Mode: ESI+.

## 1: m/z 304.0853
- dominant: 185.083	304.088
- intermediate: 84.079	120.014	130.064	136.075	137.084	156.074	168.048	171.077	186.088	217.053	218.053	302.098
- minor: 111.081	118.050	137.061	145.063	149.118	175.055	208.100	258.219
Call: Small ions: 118.050 C4H8NO3+, 111.081 C7H11O+. Observed at 154 s.

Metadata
Species: Homo sapiens
Acquired on: maXis
Study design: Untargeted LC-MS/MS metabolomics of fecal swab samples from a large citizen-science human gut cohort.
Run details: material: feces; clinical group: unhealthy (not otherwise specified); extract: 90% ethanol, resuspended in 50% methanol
Dataset: AmericanGut3K dataset
Repository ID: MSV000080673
